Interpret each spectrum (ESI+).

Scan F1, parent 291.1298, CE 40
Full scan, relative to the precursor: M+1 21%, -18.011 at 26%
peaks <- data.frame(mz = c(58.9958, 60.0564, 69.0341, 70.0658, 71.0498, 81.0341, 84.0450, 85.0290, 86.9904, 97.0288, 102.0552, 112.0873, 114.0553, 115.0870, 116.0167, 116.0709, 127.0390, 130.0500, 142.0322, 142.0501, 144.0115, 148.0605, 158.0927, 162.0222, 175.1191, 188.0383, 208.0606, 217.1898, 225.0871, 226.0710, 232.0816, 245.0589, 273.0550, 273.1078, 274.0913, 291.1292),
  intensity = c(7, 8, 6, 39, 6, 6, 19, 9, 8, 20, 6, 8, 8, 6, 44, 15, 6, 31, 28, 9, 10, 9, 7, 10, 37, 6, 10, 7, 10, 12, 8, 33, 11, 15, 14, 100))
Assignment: Composition C10H19N4O6+; not identified further. Class: Carboxylic acids and derivatives. This scan alone may not settle the call. Observed at 83 s.
Peaks: 291.1292: C10H19N4O6+ (precursor) | 232.0816: C9H14NO6+ (loss of CH5N3) | 175.1191: C6H15N4O2+ | 158.0927: C6H12N3O2+ | 148.0605: C5H10NO4+ | 142.0501: C6H8NO3+ | 130.0500: C5H8NO3+ | 127.0390: C6H7O3+ | 116.0709: C5H10NO2+ | 115.0870: C5H11N2O+ | 114.0553: C5H8NO2+ | 112.0873: C5H10N3+ | 102.0552: C4H8NO2+ | 97.0288: C5H5O2+ | 85.0290: C4H5O2+ | 84.0450: C4H6NO+ | 81.0341: C5H5O+ | 71.0498: C4H7O+ | 70.0658: C4H8N+ | 69.0341: C4H5O+

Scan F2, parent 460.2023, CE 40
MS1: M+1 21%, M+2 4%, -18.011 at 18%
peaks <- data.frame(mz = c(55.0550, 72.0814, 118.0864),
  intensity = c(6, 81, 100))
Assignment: Tentative composition C17H34NO13+. This ion alone may not settle the call. Observed at 86 s.
Peaks: 118.0864: C5H12NO2+ | 72.0814: C4H10N+ | 55.0550: C4H7+

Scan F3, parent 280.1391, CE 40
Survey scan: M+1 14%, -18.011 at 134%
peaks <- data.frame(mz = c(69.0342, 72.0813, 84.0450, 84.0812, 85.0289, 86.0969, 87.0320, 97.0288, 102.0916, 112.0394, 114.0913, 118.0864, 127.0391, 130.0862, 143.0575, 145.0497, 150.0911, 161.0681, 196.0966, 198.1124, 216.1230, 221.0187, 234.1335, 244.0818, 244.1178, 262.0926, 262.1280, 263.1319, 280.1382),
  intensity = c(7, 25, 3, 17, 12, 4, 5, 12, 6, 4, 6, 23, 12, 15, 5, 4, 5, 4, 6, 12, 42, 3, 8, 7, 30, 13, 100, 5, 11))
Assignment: Ion C11H22NO7+, likely [M+H]+ of C11H21NO7; structure open. Class: Carboxylic acids and derivatives. Observed at 87 s.
Peaks: 280.1382: C11H22NO7+ (precursor) | 244.1178: C11H18NO5+ (loss of 2 H2O) | 234.1335: C10H20NO5+ (loss of CH2O2) | 216.1230: C10H18NO4+ (loss of CH2O2 + H2O) | 198.1124: C10H16NO3+ (loss of CH6O4) | 196.0966: C10H14NO3+ (loss of CH8O4) | 150.0911: C9H12NO+ | 130.0862: C6H12NO2+ | 127.0391: C6H7O3+ | 118.0864: C5H12NO2+ | 114.0913: C6H12NO+ | 102.0916: C5H12NO+ | 97.0288: C5H5O2+ | 85.0289: C4H5O2+ | 84.0812: C5H10N+ | 72.0813: C4H10N+ | 69.0342: C4H5O+
Ranked candidates for C11H21NO7 [M+H]+: CC(C)C(NCC(=O)C(O)C(O)C(O)CO)C(=O)O (0.22) | N-(1-Deoxy-1-fructosyl)valine, CC(C)C(NCC1(O)OC(CO)C(O)C1O)C(=O)O (0.20) | N-(1-deoxy-fructopyranos-1-yl)-valine betaine, CC(C)C(NCC1(O)OCC(O)C(O)C1O)C(=O)O (0.19) | CC(C)C(NC(C=O)C(O)C(O)C(O)CO)C(=O)O (0.08) | none of these (0.31)

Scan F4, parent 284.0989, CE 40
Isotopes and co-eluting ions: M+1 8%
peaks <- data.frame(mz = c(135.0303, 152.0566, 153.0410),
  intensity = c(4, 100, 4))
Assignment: [M+H]+ of C10H13N5O5; a weak lead is Guanosine, Nc1nc2c(ncn2C2OC(CO)C(O)C2O)c(=O)[nH]1 or something close to it. Observed at 87 s.
Peaks: 152.0566: C5H6N5O+

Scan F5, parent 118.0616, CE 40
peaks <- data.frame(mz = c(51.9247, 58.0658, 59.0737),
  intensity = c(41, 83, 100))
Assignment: Composition C3H8N3O2+; not identified further. This scan alone may not settle the call. The spectrum may be mixed. Observed at 91 s.

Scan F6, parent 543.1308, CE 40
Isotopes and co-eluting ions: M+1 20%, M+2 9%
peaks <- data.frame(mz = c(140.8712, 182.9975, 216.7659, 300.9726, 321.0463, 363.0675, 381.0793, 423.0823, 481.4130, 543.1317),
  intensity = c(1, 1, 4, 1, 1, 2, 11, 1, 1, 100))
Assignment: Ion C21H28NaO15+, likely [M+Na]+ of C21H28O15; structure open. This scan alone may not settle the call. Observed at 92 s.
Peaks: 543.1317: C21H28NaO15+ (precursor) | 381.0793: C15H18NaO10+ | 321.0463: C11H13O11+

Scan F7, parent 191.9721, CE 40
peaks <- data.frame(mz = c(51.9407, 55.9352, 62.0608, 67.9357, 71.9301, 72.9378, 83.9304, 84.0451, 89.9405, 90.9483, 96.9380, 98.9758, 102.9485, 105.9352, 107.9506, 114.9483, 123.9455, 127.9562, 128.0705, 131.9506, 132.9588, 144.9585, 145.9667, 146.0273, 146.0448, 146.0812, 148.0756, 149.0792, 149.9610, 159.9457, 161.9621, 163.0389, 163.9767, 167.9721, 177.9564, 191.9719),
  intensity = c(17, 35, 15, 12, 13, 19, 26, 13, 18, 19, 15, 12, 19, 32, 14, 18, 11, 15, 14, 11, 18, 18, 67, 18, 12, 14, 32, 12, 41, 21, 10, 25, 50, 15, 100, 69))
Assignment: Reads as inorganic or metal-containing ion. The spectrum may be mixed. Observed at 96 s.

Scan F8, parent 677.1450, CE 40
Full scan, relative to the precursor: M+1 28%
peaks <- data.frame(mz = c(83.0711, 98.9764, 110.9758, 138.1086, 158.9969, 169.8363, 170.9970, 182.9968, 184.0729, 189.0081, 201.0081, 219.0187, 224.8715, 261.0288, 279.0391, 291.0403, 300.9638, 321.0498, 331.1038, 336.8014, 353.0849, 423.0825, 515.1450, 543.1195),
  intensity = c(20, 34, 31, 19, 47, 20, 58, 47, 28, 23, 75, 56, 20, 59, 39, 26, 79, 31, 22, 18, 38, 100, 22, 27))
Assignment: Tentative formulas, best first: C21H35N4O17P2+, score 0.35. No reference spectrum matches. Observed at 97 s.

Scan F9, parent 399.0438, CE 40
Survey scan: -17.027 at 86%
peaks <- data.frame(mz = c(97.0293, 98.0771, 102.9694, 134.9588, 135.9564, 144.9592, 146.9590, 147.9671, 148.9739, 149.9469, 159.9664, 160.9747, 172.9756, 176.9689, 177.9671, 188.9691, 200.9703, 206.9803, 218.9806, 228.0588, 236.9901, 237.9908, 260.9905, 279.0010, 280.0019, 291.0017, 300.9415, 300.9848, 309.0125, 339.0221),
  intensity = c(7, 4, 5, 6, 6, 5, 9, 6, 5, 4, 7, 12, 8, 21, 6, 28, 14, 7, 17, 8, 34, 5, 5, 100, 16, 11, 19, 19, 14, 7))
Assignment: Mass differences fit C6H12O6 to 218.9806. Low-mass fragments fit 97.0293 C5H5O2+. No confident formula. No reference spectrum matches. Observed at 104 s.

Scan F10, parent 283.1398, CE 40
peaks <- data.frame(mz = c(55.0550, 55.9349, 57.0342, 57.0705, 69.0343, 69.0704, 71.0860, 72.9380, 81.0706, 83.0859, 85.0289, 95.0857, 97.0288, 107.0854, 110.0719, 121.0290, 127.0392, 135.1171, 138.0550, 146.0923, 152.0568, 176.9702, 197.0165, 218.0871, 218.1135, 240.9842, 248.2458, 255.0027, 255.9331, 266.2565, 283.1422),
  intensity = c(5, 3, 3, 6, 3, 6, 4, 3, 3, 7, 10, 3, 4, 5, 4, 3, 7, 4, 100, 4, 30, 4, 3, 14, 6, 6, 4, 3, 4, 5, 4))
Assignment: Low-mass fragments fit 83.0859 C6H11+, 69.0704 C5H9+, 57.0705 C4H9+, 55.0550 C4H7+. No confident formula. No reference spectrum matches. The spectrum may be mixed. Observed at 114 s.

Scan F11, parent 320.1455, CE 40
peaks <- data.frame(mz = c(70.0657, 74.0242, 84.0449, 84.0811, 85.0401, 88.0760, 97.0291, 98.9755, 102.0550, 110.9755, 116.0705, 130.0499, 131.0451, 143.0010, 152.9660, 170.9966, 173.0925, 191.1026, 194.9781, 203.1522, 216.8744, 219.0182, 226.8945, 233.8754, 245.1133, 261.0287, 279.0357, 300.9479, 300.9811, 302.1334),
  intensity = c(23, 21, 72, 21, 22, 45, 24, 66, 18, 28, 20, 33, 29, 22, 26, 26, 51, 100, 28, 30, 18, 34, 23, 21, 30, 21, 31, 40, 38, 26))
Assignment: Ion C12H22N3O7+, likely [M+H]+ of C12H21N3O7; structure open. Class: Carboxylic acids and derivatives. Observed at 115 s.
Peaks: 245.1133: C10H17N2O5+ (loss of C2H5NO2) | 191.1026: C7H15N2O4+ | 173.0925: C7H13N2O3+ | 131.0451: C4H7N2O3+ | 130.0499: C5H8NO3+ | 116.0705: C5H10NO2+ | 102.0550: C4H8NO2+ | 97.0291: C5H5O2+ | 88.0760: C4H10NO+ | 85.0401: C3H5N2O+ | 84.0811: C5H10N+ | 84.0449: C4H6NO+ | 74.0242: C2H4NO2+ | 70.0657: C4H8N+

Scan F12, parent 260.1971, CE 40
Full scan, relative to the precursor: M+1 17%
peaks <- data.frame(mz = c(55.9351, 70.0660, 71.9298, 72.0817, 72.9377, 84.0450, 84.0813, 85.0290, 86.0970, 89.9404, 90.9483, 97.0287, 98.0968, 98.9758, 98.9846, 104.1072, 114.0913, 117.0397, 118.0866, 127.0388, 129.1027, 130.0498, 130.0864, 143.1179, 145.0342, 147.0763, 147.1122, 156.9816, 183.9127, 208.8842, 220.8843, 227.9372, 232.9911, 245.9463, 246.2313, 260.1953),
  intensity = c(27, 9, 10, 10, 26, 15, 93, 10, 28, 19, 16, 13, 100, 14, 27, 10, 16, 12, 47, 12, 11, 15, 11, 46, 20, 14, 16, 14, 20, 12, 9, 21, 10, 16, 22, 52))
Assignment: Tentative formulas, best first: C12H26N3O3+, score 0.60. The first would be C12H25N3O3 as [M+H]+. Assuming C12H26N3O3+: main product ions: 147.0763 C5H11N2O3+, 143.1179 C7H15N2O+, 130.0864 C6H12NO2+, 130.0498 C5H8NO3+, 129.1027 C6H13N2O+, 127.0388 C6H7O3+, 118.0866 C5H12NO2+, 114.0913 C6H12NO+, 104.1072 C5H14NO+, 98.0968 C6H12N+, 97.0287 C5H5O2+, 86.0970 C5H12N+, 85.0290 C4H5O2+, 84.0813 C5H10N+, 84.0450 C4H6NO+, 72.0817 C4H10N+, 70.0660 C4H8N+. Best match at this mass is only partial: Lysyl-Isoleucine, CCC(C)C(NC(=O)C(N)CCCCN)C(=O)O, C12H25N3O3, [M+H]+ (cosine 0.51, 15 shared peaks). Observed at 117 s.

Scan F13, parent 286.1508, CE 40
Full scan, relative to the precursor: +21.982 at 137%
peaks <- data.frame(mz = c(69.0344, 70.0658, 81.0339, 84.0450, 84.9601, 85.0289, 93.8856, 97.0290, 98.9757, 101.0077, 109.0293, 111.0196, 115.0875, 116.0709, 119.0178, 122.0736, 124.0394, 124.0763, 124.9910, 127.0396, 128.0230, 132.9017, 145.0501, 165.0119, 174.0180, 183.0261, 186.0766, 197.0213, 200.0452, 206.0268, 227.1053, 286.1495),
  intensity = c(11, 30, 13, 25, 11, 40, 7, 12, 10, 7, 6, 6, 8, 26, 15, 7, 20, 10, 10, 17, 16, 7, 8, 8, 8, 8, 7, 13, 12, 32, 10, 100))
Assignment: Low-mass fragments fit 124.0394 C6H6NO2+, 115.0875 C5H11N2O+, 111.0196 C4H3N2O2+, 85.0289 C4H5O2+, 84.0450 C4H6NO+, 81.0339 C5H5O+, 70.0658 C4H8N+, 69.0344 C4H5O+. No confident formula. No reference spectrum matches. Observed at 119 s.

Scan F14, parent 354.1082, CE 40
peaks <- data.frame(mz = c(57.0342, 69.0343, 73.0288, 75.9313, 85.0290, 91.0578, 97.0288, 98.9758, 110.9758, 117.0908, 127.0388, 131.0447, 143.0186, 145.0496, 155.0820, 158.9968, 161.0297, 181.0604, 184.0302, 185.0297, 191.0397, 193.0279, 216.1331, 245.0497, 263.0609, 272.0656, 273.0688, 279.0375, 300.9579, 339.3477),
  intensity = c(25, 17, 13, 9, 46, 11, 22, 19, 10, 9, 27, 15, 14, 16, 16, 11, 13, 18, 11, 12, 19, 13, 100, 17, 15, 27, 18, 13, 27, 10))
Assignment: Tentative formulas, best first: C16H18F2N3O2S+, score 0.86. The first would be C16H17F2N3O2S as [M+H]+. Assuming C16H18F2N3O2S+: peaks explained: 273.0688 C14H13N2O2S+, 272.0656 C14H11FN3S+, 181.0604 C6H11F2N2S+, 155.0820 C7H11N2O2+, 127.0388 C4H9F2S+, 117.0908 C6H13O2+, 97.0288 C5H5O2+, 91.0578 C4H11S+, 85.0290 C4H5O2+, 73.0288 C3H5O2+, 69.0343 C4H5O+, 57.0342 C3H5O+. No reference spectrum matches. The spectrum may be mixed. Observed at 121 s.

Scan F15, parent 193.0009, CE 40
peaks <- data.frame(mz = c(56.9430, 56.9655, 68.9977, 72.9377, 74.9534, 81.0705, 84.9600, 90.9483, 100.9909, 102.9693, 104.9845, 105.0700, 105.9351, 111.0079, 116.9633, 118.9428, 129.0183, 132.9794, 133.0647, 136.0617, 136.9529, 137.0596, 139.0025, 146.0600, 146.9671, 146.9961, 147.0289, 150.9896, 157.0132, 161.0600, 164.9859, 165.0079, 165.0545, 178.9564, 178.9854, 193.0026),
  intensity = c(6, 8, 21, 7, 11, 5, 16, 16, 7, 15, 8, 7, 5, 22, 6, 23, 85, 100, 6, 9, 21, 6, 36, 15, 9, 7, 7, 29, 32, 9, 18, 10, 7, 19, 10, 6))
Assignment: Reads as inorganic or metal-containing ion. This scan alone may not settle the call. The spectrum may be mixed. Observed at 125 s.

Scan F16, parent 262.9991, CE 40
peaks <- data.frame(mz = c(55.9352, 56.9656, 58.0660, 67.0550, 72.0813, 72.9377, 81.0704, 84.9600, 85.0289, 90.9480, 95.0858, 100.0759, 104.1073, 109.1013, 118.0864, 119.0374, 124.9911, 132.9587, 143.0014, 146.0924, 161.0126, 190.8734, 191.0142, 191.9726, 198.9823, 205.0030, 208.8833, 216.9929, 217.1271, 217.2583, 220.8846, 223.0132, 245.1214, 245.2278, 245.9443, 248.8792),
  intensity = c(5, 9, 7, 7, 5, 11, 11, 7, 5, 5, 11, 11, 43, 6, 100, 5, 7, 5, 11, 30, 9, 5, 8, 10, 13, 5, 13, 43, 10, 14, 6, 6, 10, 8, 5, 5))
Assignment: Reads as iron adduct ion (FeC9H9N3O3+). The spectrum may be mixed. Observed at 126 s.

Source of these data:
Source: Triticum aestivum
MS platform: Thermo Q Exactive HF-X Orbitrap
Extract: 80% methanol
Method: positive polarity, C18
Strain: Zhoumai 22
Material: grain
This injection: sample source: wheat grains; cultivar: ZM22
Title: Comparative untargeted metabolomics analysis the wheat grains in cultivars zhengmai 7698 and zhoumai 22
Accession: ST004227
